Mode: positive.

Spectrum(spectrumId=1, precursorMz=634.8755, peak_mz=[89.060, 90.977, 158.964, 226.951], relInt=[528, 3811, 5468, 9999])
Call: Reads as inorganic or metal-containing ion. Observed at 32.5 min.

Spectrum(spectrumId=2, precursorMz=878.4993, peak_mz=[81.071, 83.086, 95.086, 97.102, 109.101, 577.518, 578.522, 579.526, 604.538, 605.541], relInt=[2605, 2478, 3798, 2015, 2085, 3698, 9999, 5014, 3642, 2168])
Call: Fragments with one fitting formula: 109.101 C8H13+, 97.102 C7H13+, 95.086 C7H11+, 83.086 C6H11+, 81.071 C6H9+. Observed at 32.4 min.

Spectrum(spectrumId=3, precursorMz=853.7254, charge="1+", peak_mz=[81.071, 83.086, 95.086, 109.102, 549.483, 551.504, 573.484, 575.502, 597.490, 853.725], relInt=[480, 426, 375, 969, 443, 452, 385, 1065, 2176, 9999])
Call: The ion is C53H98NaO6+. Class: Glycerolipids. Observed at 32.2 min.

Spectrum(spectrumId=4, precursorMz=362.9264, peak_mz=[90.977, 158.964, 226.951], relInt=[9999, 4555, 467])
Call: Probably not a sample metabolite as such: salt cluster ion, C5H5O10Na6+. Observed at 32.2 min.

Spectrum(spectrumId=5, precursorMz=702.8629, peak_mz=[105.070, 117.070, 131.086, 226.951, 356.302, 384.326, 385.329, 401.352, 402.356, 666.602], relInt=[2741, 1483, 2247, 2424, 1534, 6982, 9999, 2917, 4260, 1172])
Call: Fragments with one fitting formula: 131.086 C10H11+, 117.070 C9H9+, 105.070 C8H9+. Observed at 32.3 min.

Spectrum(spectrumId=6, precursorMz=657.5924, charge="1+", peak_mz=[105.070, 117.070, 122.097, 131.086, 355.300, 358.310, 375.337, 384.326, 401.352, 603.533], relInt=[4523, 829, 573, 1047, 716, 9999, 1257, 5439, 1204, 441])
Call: Best ion formula, uncertain: C42H77N2O3+. Observed at 32.4 min.

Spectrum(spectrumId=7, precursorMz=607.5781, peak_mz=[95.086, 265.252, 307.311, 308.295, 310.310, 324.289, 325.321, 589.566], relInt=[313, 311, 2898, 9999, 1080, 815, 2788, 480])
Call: C38H75N2O3+; most likely C38H74N2O3 as [M+H]+. No structure assigned. Observed at 32.3 min.

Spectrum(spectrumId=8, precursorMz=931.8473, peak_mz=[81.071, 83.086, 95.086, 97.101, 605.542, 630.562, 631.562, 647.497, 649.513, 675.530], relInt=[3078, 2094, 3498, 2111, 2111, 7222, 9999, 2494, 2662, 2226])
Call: Best ion formula, uncertain: C58H111N2O6+. Another ion of the same compound would help confirm this. Observed at 32.4 min.

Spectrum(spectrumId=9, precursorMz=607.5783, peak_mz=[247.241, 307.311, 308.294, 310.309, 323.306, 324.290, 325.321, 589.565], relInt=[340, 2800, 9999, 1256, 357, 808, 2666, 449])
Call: C38H75N2O3+; most likely C38H74N2O3 as [M+H]+. No structure assigned. Observed at 32.0 min.

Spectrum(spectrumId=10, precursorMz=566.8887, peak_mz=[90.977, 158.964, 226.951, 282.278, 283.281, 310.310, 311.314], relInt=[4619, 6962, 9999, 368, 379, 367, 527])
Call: Reads as inorganic or metal-containing ion. Observed at 32.0 min.

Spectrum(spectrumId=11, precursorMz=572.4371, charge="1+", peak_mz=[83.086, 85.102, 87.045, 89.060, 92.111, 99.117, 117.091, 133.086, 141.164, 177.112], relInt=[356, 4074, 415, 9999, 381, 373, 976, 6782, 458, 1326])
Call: Tentatively CCCCCCCCCCOCCOCCOCCOCCOCCOCCOCCOCCOCCO or a related isomer (C28H58O10, [M+NH4]+). Class: Organooxygen compounds. Observed at 32.0 min.
Ranked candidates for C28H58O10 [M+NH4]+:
CCCCCCCCCCOCCOCCOCCOCCOCCOCCOCCOCCOCCO: 32%
CC(C)CCCCCCCOCCOCCOCCOCCOCCOCCOCCOCCOCCO: 4%
not listed: 64%

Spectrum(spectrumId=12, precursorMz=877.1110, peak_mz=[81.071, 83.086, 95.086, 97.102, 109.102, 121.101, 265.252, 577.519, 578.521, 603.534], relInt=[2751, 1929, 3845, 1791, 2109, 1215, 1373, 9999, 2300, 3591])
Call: Fragments with one fitting formula: 109.102 C8H13+, 97.102 C7H13+, 95.086 C7H11+, 83.086 C6H11+, 81.071 C6H9+. Observed at 32.4 min.

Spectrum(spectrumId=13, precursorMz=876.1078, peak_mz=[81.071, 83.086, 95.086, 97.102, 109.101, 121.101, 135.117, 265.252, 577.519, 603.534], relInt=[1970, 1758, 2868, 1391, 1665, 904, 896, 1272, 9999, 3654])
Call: Fragments with one fitting formula: 109.101 C8H13+, 97.102 C7H13+, 95.086 C7H11+, 83.086 C6H11+, 81.071 C6H9+. Observed at 32.3 min.

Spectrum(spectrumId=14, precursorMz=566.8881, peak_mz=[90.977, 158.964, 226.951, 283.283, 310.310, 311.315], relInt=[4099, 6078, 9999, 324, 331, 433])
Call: Reads as inorganic or metal-containing ion. Observed at 32.5 min.

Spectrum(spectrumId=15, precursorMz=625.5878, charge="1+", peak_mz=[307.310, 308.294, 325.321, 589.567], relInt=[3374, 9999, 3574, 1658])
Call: The ion is C38H77N2O4+. Observed at 32.3 min.

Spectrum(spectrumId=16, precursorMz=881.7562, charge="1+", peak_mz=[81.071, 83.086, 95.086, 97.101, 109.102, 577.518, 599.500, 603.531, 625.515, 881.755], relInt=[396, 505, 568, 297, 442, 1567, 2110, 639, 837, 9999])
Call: The ion is C55H102NaO6+. Class: Glycerolipids. Observed at 32.3 min.

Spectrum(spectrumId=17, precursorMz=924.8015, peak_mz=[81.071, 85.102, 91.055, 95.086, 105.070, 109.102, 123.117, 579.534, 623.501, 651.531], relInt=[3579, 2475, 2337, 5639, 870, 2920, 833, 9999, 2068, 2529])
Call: The ion is C59H106NO6+. Class: Glycerolipids. Observed at 32.1 min.

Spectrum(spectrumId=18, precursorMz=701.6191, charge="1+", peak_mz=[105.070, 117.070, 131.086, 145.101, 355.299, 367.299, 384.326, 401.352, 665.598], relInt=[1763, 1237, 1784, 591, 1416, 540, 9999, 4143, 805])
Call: Best ion formula, uncertain: C44H81N2O4+. Class: Fatty Acyls. Observed at 32.1 min.
Ranked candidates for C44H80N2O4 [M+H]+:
CCCCCCC(O)CCCCCCCCCCC(=O)NCc1cccc(CNC(=O)CCCCCCCCCCC(O)CCCCCC)c1: 42%
not listed: 58%

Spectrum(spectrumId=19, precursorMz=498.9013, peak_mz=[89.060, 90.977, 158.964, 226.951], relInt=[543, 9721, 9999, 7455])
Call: Probably not a sample metabolite as such: salt cluster ion, C7H3O10F6Na6+. Observed at 32.1 min.

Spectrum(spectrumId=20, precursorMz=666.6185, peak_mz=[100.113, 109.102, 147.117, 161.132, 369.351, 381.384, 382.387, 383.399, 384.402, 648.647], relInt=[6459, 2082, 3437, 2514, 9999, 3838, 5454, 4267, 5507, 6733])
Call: Best ion formula, uncertain: C45H80NO2+. Observed at 32.1 min.

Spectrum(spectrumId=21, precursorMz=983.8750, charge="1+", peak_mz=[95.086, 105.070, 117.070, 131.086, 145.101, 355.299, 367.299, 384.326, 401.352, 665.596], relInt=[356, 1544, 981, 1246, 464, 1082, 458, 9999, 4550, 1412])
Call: Fragments with one fitting formula: 131.086 C10H11+, 117.070 C9H9+, 105.070 C8H9+. Observed at 32.1 min.

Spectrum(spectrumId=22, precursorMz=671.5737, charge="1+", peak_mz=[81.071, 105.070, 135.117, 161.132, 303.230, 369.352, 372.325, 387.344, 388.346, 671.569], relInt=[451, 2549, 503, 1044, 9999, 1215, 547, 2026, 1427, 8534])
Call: Fragments with one fitting formula: 135.117 C10H15+, 105.070 C8H9+. Observed at 32.0 min.

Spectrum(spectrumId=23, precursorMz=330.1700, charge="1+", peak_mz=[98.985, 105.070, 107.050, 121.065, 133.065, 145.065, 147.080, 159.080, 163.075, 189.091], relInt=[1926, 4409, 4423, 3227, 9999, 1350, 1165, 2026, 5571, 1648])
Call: Tentatively c1cc(OCC2CO2)ccc1Cc1ccc(OCC2CO2)cc1 or a related isomer (C19H20O4, [M+NH4]+). Class: Benzene and substituted derivatives. Observed at 32.0 min.
Ranked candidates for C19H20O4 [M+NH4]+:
c1cc(OCC2CO2)ccc1Cc1ccc(OCC2CO2)cc1: 18%
c1ccc(OCC2CO2)c(Cc2ccccc2OCC2CO2)c1: 12%
c1ccc(OCC2CO2)c(Cc2ccc(OCC3CO3)cc2)c1: 7%
not listed: 63%

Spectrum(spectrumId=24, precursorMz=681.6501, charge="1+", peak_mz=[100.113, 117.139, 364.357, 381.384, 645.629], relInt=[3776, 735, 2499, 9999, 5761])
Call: The ion is C42H85N2O4+. Observed at 32.4 min.

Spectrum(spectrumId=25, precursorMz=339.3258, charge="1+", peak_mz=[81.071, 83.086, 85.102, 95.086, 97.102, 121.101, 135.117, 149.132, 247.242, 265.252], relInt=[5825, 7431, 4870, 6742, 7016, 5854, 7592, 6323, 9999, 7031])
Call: The ion is C22H43O2+. Class: Fatty Acyls. Observed at 31.9 min.

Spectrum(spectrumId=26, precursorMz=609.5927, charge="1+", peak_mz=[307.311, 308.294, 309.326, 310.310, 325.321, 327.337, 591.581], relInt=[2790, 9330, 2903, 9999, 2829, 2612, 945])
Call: The ion is C38H77N2O3+. Observed at 32.3 min.

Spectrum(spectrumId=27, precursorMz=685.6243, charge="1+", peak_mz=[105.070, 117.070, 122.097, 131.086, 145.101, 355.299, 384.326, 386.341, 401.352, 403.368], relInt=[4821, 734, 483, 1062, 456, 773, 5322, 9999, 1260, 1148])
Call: C44H81N2O3+; most likely C44H80N2O3 as [M+H]+. No structure assigned. Observed at 32.1 min.

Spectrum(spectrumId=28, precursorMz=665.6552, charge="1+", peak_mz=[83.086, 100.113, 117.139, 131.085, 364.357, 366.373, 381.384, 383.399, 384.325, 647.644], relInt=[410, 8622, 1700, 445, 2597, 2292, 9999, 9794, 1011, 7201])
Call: C42H85N2O3+; most likely C42H84N2O3 as [M+H]+. No structure assigned. Observed at 32.0 min.

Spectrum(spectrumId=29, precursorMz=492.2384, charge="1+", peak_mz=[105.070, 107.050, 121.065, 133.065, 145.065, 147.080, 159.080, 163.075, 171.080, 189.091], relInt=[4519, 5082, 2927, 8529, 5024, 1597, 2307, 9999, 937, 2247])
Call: C29H34NO6+; most likely C29H30O6 as [M+NH4]+. No structure assigned. Class: Benzene and substituted derivatives. Observed at 32.1 min.
Ranked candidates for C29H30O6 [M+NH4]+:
c1ccc(OCC2CO2)c(Cc2cccc(Cc3ccccc3OCC3CO3)c2OCC2CO2)c1: 9%
CC(c1ccc(OCC2CO2)cc1)(c1ccc(OCC2CO2)cc1)c1ccc(OCC2CO2)cc1: 6%
c1cc(OCC2CO2)ccc1Cc1ccc(Cc2ccc(OCC3CO3)cc2)c(OCC2CO2)c1: 4%
not listed: 81%

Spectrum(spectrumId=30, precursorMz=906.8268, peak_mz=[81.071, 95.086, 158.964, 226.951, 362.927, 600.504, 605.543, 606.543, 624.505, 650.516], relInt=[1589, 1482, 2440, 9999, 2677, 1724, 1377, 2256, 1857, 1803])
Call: Fragments with one fitting formula: 95.086 C7H11+, 81.071 C6H9+. Observed at 32.1 min.

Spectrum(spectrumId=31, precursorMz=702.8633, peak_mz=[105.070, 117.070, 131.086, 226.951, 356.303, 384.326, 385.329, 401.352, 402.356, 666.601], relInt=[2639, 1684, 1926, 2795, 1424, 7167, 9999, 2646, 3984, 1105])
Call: Fragments with one fitting formula: 131.086 C10H11+, 117.070 C9H9+, 105.070 C8H9+. Observed at 32.0 min.

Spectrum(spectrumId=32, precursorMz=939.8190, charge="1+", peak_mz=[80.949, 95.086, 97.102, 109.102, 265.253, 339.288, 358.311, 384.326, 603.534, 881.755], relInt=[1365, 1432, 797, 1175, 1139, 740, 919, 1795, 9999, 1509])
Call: Fragments with one fitting formula: 109.102 C8H13+, 97.102 C7H13+, 95.086 C7H11+. Observed at 32.4 min.

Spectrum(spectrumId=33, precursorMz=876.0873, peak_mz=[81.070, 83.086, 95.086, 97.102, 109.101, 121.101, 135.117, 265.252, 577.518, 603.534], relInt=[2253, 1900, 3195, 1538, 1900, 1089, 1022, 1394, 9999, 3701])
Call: Fragments with one fitting formula: 109.101 C8H13+, 97.102 C7H13+, 95.086 C7H11+, 83.086 C6H11+, 81.070 C6H9+. Observed at 32.4 min.

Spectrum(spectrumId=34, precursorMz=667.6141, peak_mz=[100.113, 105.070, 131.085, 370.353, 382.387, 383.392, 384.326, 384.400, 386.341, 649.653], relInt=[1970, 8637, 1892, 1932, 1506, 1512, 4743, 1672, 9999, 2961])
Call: Fragments with one fitting formula: 105.070 C8H9+, 100.113 C6H14N+. Observed at 32.2 min.

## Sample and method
Organism: Homo sapiens
MS platform: Exactive (Thermo Scientific)
Run details: extract: chloroform/methanol; material: hepatoma cells; treatment: untreated control; strain: HepG2
Dataset: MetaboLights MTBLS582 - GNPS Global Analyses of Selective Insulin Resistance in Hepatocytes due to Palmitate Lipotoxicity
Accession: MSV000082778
